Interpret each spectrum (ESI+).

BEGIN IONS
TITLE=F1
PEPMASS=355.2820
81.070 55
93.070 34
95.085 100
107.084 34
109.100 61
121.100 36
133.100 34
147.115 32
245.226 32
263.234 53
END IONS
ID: The ion is C21H39O4+. A better scan would help confirm this. Confidence 0.97. Retention 7.5 min.
Annotated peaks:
  m/z 81.070 C6H9+
  m/z 93.070 C7H9+
  m/z 95.085 C7H11+
  m/z 107.084 C8H11+
  m/z 109.100 C8H13+
  m/z 121.100 C9H13+
  m/z 133.100 C10H13+
  m/z 147.115 C11H15+
  m/z 245.226 C18H29+
  m/z 263.234 C18H31O+

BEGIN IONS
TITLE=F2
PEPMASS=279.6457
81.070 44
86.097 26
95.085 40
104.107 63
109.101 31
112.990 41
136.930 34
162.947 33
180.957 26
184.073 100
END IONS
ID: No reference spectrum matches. No formula scored well. Retention 6.4 min.

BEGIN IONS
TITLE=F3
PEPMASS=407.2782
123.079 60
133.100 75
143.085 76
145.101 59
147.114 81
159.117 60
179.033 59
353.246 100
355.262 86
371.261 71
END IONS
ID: Tentative composition C24H39O5+. Confidence 0.82. Retention 5.3 min.
Annotated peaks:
  m/z 123.079 C8H11O+
  m/z 133.100 C10H13+
  m/z 143.085 C11H11+
  m/z 145.101 C11H13+
  m/z 159.117 C12H15+
  m/z 179.033 C9H7O4+
  m/z 353.246 C24H33O2+
  m/z 371.261 C24H35O3+

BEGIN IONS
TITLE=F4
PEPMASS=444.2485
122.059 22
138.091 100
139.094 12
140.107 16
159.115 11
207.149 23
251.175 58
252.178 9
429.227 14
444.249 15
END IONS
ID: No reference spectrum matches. Tentative formulas, best first: C24H34N3O5+ (92% of fragment height). Retention 5.1 min.

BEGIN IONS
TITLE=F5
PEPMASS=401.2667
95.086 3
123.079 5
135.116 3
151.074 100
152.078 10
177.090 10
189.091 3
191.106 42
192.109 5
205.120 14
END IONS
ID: Tentatively 11'-carboxy-gamma-tocotrienol, CC(=CCCC1(C)CCc2cc(O)c(C)c(C)c2O1)CCC=C(C)CCC(=O)O (C25H36O4, [M+H]+). Confidence 0.57. Retention 7.1 min.
Annotated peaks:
  m/z 123.079 C8H11O+
  m/z 151.074 C9H11O2+
  m/z 177.090 C11H13O2+
  m/z 191.106 C12H15O2+
  m/z 205.120 C13H17O2+
Candidates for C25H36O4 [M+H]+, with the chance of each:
  11'-carboxy-gamma-tocotrienol, CC(=CCCC1(C)CCc2cc(O)c(C)c(C)c2O1)CCC=C(C)CCC(=O)O, p=57%
  other, p=43%

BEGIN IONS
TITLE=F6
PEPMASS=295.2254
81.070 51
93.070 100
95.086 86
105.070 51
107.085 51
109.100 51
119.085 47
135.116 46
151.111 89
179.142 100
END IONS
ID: Tentatively the lipid FA 18:3;O (C18H30O3, [M+H]+). Confidence 0.51. Retention 6.7 min.
Annotated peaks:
  m/z 81.070 C6H9+
  m/z 93.070 C7H9+
  m/z 95.086 C7H11+
  m/z 105.070 C8H9+
  m/z 107.085 C8H11+
  m/z 109.100 C8H13+
  m/z 119.085 C9H11+
  m/z 135.116 C10H15+
  m/z 151.111 C10H15O+
  m/z 179.142 C12H19O+

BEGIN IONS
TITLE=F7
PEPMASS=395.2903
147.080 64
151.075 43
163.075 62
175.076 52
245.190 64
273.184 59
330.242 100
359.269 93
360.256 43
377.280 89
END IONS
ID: Likely formula C22H38N2O4 ([M+H]+, ion C22H39N2O4+). A better scan would help confirm this. Confidence 0.75. Retention 4.9 min.
Annotated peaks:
  m/z 147.080 C10H11O+
  m/z 151.075 C9H11O2+
  m/z 163.075 C10H11O2+
  m/z 175.076 C11H11O2+
  m/z 245.190 C17H25O+
  m/z 330.242 C21H32NO2+
  m/z 359.269 C22H35N2O2+
  m/z 377.280 C22H37N2O3+

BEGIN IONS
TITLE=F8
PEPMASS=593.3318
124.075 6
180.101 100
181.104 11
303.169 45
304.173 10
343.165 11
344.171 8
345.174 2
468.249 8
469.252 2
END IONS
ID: Tentatively Urobilinogen, CCC1=C(C)C(Cc2[nH]c(Cc3[nH]c(CC4NC(=O)C(C)=C4CC)c(C)c3CCC(=O)O)c(CCC(=O)O)c2C)NC1=O (C33H44N4O6, [M+H]+). Class: Tetrapyrroles and derivatives. Confidence 0.65. Retention 5.4 min.
Annotated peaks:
  m/z 124.075 C7H10NO+
  m/z 180.101 C10H14NO2+
  m/z 303.169 C17H23N2O3+
Candidates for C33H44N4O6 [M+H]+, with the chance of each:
  Urobilinogen, CCC1=C(C)C(Cc2[nH]c(Cc3[nH]c(CC4NC(=O)C(C)=C4CC)c(C)c3CCC(=O)O)c(CCC(=O)O)c2C)NC1=O, p=65%
  CCC1=C(C)C(Cc2[nH]c(Cc3[nH]c(CC4NC(=O)C(CC)=C4C)c(C)c3CCC(=O)O)c(CCC(=O)O)c2C)NC1=O, p=6%
  other, p=29%

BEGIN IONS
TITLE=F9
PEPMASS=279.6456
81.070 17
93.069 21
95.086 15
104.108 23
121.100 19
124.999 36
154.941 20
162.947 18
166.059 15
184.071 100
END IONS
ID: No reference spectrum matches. No formula scored well. Retention 6.3 min.

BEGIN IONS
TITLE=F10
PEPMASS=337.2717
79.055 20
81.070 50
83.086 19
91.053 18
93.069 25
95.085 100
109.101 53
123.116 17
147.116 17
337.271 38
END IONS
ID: Tentatively the lipid MG 18:2 (C21H38O4, [M+H-H2O]+). Confidence 0.56. Retention 7.5 min.
Annotated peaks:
  m/z 79.055 C6H7+
  m/z 81.070 C6H9+
  m/z 83.086 C6H11+
  m/z 91.053 C7H7+
  m/z 93.069 C7H9+
  m/z 95.085 C7H11+
  m/z 109.101 C8H13+
  m/z 123.116 C9H15+
  m/z 147.116 C11H15+
  m/z 337.271 C21H37O3+ (precursor)

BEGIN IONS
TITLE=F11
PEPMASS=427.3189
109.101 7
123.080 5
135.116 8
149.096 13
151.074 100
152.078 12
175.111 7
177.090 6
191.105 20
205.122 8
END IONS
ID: Tentative composition C28H43O3+. Confidence 0.82. Retention 7.1 min.
Annotated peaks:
  m/z 109.101 C8H13+
  m/z 123.080 C8H11O+
  m/z 135.116 C10H15+
  m/z 149.096 C10H13O+
  m/z 151.074 C9H11O2+
  m/z 175.111 C12H15O+
  m/z 177.090 C11H13O2+
  m/z 191.105 C12H15O2+
  m/z 205.122 C13H17O2+
Candidates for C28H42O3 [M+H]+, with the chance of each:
  13'-Hydroxy-gamma-tocotrienol, CC(=CCCC(C)=CCCC(C)=CCCC1(C)CCc2cc(O)c(C)c(C)c2O1)CO, p=30%
  other, p=70%

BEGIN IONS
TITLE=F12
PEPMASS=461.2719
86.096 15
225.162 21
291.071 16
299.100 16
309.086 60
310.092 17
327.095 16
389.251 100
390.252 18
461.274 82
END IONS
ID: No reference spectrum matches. No formula scored well. Small ions: 86.096 C5H12N+. Retention 4.8 min.

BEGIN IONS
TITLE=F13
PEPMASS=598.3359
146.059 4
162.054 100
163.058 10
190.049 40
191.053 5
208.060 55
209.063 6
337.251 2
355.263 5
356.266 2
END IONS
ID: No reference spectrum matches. Tentative formulas, best first: C34H48NO8+ (100% of fragment height); C27H53NO11P+ (100% of fragment height). Retention 5.6 min.

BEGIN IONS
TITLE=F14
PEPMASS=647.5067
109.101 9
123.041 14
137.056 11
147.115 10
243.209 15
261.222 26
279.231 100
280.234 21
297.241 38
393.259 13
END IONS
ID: Tentative composition C36H71O9+. A better scan would help confirm this. Confidence 0.74. Retention 6.2 min.
Annotated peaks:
  m/z 109.101 C8H13+
  m/z 147.115 C11H15+
  m/z 243.209 C18H27+
  m/z 261.222 C18H29O+
  m/z 279.231 C18H31O2+
  m/z 297.241 C18H33O3+
Candidates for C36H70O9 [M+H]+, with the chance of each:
  O=C(O)CCCCCCCC(O)C(O)CCCCCCCCOC(=O)CCCCCCCC(O)C(O)CCCCCCCCO, p=10%
  other, p=90%

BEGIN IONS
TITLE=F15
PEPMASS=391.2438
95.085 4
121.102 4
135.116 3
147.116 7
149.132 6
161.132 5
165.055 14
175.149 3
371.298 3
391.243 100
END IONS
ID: Tentative composition C23H35O5+. A better scan would help confirm this. Confidence 0.88. Retention 6.3 min.
Annotated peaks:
  m/z 95.085 C7H11+
  m/z 121.102 C9H13+
  m/z 135.116 C10H15+
  m/z 147.116 C11H15+
  m/z 149.132 C11H17+
  m/z 161.132 C12H17+
  m/z 165.055 C9H9O3+
  m/z 175.149 C13H19+
  m/z 391.243 C23H35O5+ (precursor)

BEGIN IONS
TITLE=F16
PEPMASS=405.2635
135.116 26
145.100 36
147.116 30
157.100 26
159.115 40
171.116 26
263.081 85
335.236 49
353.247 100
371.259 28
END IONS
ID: Tentative composition C24H37O5+. A better scan would help confirm this. Confidence 0.90. Retention 5.2 min.
Annotated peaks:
  m/z 135.116 C10H15+
  m/z 145.100 C11H13+
  m/z 147.116 C11H15+
  m/z 157.100 C12H13+
  m/z 159.115 C12H15+
  m/z 171.116 C13H15+

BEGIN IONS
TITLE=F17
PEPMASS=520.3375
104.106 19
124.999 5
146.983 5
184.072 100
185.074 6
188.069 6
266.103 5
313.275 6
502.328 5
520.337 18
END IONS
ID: Tentatively the lipid LPC 18:2 (C26H50NO7P, [M+H]+). Confidence 0.63. Retention 6.5 min.
Annotated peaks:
  m/z 104.106 C5H14NO+
  m/z 124.999 C2H6O4P+
  m/z 146.983 C4H4O4P+
  m/z 184.072 C5H15NO4P+
  m/z 313.275 C19H37O3+
  m/z 502.328 C26H49NO6P+
  m/z 520.337 C26H51NO7P+ (precursor)

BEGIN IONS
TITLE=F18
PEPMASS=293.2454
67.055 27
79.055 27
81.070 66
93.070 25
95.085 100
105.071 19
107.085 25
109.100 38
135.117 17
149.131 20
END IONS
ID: Tentatively the lipid FA 18:3 methyl ester (C19H32O2, [M+H]+). Confidence 0.81. Retention 7.4 min.
Annotated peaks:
  m/z 67.055 C5H7+
  m/z 79.055 C6H7+
  m/z 81.070 C6H9+
  m/z 93.070 C7H9+
  m/z 95.085 C7H11+
  m/z 105.071 C8H9+
  m/z 107.085 C8H11+
  m/z 109.100 C8H13+
  m/z 135.117 C10H15+
  m/z 149.131 C11H17+

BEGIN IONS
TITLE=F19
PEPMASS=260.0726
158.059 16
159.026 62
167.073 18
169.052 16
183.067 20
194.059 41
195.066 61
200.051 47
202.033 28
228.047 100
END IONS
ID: Tentative composition C14H14NO2S+. Confidence 0.89. Retention 5.8 min.
Annotated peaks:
  m/z 158.059 C10H8NO+
  m/z 159.026 C10H7S+
  m/z 194.059 C13H8NO+
  m/z 200.051 C12H10NS+
  m/z 202.033 C11H8NOS+
  m/z 228.047 C13H10NOS+

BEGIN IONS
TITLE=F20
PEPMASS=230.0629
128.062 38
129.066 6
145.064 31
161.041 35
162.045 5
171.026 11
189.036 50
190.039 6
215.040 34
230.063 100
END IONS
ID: The ion is C13H12NOS+. A better scan would help confirm this. Confidence 0.95. Retention 5.2 min.
Annotated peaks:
  m/z 145.064 C10H9O+
  m/z 161.041 C10H9S+
  m/z 171.026 C11H7S+
  m/z 189.036 C11H9OS+
  m/z 230.063 C13H12NOS+ (precursor)

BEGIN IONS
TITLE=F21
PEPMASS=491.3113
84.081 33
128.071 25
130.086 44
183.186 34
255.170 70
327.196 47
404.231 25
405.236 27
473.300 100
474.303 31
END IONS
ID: Tentative composition C27H43N2O6+. A better scan would help confirm this. Confidence 0.73. Retention 5.0 min.
Annotated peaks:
  m/z 84.081 C5H10N+
  m/z 128.071 C6H10NO2+
  m/z 130.086 C6H12NO2+
  m/z 183.186 C11H23N2+
  m/z 255.170 C13H23N2O3+
  m/z 327.196 C21H27O3+
  m/z 473.300 C27H41N2O5+

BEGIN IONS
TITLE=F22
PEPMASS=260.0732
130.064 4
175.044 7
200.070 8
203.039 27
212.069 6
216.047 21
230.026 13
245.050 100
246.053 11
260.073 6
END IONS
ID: Likely formula C14H13NO2S ([M+H]+, ion C14H14NO2S+). Confidence 0.88. Retention 6.0 min.
Annotated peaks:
  m/z 200.070 C12H10NO2+
  m/z 212.069 C13H10NO2+
  m/z 216.047 C12H10NOS+
  m/z 230.026 C12H8NO2S+
  m/z 260.073 C14H14NO2S+ (precursor)

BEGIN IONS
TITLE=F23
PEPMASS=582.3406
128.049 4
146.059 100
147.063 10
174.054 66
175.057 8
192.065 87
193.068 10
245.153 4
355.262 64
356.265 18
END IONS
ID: Tentative composition C34H48NO7+. This ion alone may not settle the call. Confidence 0.80. Retention 6.2 min.
Annotated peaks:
  m/z 146.059 C9H8NO+
  m/z 174.054 C10H8NO2+
  m/z 192.065 C10H10NO3+
  m/z 245.153 C16H21O2+
  m/z 355.262 C24H35O2+

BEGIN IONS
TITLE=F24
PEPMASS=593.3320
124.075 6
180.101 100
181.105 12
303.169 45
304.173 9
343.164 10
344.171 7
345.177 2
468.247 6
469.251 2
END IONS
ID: Tentatively Urobilinogen, CCC1=C(C)C(Cc2[nH]c(Cc3[nH]c(CC4NC(=O)C(C)=C4CC)c(C)c3CCC(=O)O)c(CCC(=O)O)c2C)NC1=O (C33H44N4O6, [M+H]+). Class: Tetrapyrroles and derivatives. Confidence 0.65. Retention 5.4 min.
Annotated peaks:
  m/z 124.075 C7H10NO+
  m/z 180.101 C10H14NO2+
  m/z 303.169 C17H23N2O3+
Candidates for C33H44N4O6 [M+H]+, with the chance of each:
  Urobilinogen, CCC1=C(C)C(Cc2[nH]c(Cc3[nH]c(CC4NC(=O)C(C)=C4CC)c(C)c3CCC(=O)O)c(CCC(=O)O)c2C)NC1=O, p=65%
  CCC1=C(C)C(Cc2[nH]c(Cc3[nH]c(CC4NC(=O)C(CC)=C4C)c(C)c3CCC(=O)O)c(CCC(=O)O)c2C)NC1=O, p=6%
  other, p=29%

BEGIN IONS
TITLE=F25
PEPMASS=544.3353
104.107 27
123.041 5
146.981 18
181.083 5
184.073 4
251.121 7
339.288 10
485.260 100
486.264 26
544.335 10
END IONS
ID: Likely formula C26H52NO7P ([M+Na]+, ion C26H52NNaO7P+). Confidence 0.94. Retention 6.8 min.
Annotated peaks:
  m/z 104.107 C5H14NO+
  m/z 123.041 C5H8NaO2+
  m/z 146.981 C2H5NaO4P+
  m/z 181.083 C8H14NaO3+
  m/z 485.260 C23H43NaO7P+
  m/z 544.335 C26H52NNaO7P+ (precursor)

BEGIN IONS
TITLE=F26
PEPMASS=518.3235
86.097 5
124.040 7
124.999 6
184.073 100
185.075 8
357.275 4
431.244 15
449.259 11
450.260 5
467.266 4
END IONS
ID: Tentatively the lipid LPC 18:3 or its isomer PC O-18:3 (C26H48NO7P, [M+H]+). Confidence 0.60. Retention 6.0 min.
Annotated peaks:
  m/z 86.097 C5H12N+
  m/z 124.040 C6H6NO2+
  m/z 124.999 C2H6O4P+
  m/z 184.073 C5H15NO4P+
  m/z 357.275 C24H37O2+

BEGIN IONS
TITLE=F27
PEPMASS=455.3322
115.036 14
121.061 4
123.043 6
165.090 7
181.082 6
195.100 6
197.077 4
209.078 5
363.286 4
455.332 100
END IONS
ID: Tentative composition C24H48NaO6+. A better scan would help confirm this. Confidence 0.77. Retention 7.2 min.
Annotated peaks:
  m/z 115.036 C3H8NaO3+
  m/z 121.061 C6H10NaO+
  m/z 165.090 C10H13O2+
  m/z 181.082 C8H14NaO3+
  m/z 197.077 C8H14NaO4+
  m/z 455.332 C24H48NaO6+ (precursor)

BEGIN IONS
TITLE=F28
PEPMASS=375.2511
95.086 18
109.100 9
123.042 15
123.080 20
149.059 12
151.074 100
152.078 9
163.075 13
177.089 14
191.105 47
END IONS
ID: Tentatively CC(=CCCC1(C)CCc2cc(O)c(C)c(C)c2O1)CCCC(C)C(=O)O (C23H34O4, [M+H]+). Confidence 0.56. Retention 6.8 min.
Annotated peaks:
  m/z 95.086 C7H11+
  m/z 109.100 C8H13+
  m/z 123.042 C7H7O2+
  m/z 123.080 C8H11O+
  m/z 149.059 C9H9O2+
  m/z 151.074 C9H11O2+
  m/z 163.075 C10H11O2+
  m/z 177.089 C11H13O2+
  m/z 191.105 C12H15O2+
Candidates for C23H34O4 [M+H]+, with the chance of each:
  CC(=CCCC1(C)CCc2cc(O)c(C)c(C)c2O1)CCCC(C)C(=O)O, p=56%
  other, p=44%

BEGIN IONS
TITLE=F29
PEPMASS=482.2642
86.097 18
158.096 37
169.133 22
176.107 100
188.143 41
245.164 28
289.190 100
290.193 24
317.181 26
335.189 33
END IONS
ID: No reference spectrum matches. No formula scored well. Small ions: 86.097 C5H12N+. Often a marker: 86.097 (leucine or isoleucine immonium); isomers are possible. Retention 5.2 min.

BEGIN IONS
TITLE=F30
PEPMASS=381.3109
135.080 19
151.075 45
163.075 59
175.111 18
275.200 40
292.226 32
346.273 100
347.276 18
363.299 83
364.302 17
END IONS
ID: Tentative composition C22H41N2O3+. Confidence 0.55. Retention 5.2 min.
Annotated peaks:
  m/z 135.080 C9H11O+
  m/z 151.075 C9H11O2+
  m/z 163.075 C10H11O2+
  m/z 175.111 C12H15O+
  m/z 292.226 C18H30NO2+
  m/z 346.273 C22H36NO2+
  m/z 363.299 C22H39N2O2+

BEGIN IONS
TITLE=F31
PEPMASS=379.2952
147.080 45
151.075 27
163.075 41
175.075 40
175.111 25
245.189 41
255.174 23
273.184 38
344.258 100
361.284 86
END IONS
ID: Tentative composition C22H39N2O3+. Confidence 0.54. Retention 4.9 min.
Annotated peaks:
  m/z 147.080 C10H11O+
  m/z 151.075 C9H11O2+
  m/z 163.075 C10H11O2+
  m/z 175.075 C11H11O2+
  m/z 175.111 C12H15O+
  m/z 245.189 C17H25O+
  m/z 344.258 C22H34NO2+
  m/z 361.284 C22H37N2O2+

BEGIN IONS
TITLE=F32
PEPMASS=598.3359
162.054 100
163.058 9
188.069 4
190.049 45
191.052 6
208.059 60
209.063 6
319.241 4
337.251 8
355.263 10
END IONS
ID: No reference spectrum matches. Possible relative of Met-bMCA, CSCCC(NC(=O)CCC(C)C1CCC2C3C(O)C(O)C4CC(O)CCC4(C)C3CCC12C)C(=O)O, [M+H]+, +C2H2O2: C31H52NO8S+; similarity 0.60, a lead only. No formula scored well. Retention 5.6 min.

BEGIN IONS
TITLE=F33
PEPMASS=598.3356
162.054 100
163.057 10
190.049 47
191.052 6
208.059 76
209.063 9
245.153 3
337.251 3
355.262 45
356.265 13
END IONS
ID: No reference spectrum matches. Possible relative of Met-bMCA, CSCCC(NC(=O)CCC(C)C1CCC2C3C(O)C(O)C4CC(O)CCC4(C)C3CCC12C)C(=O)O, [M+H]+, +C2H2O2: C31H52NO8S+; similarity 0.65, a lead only. No formula scored well. Retention 5.9 min.

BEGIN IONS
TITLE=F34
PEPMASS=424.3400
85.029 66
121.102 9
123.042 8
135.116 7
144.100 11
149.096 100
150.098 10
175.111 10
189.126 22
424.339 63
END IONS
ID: The ion is C25H46NO4+. A better scan would help confirm this. Confidence 0.96. Retention 6.6 min.
Annotated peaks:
  m/z 85.029 C4H5O2+
  m/z 121.102 C9H13+
  m/z 123.042 C7H7O2+
  m/z 135.116 C10H15+
  m/z 144.100 C7H14NO2+
  m/z 149.096 C10H13O+
  m/z 175.111 C12H15O+
  m/z 189.126 C13H17O+
  m/z 424.339 C25H46NO4+ (precursor)

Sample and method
Organism: Mus musculus
Acquired on: maXis
Preparation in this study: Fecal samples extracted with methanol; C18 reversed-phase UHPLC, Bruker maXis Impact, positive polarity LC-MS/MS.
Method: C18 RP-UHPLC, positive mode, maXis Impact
Extract: methanol
Material: feces
Project: SEED Mouse Fecal
Keywords: mouse, fecal, SEED
MassIVE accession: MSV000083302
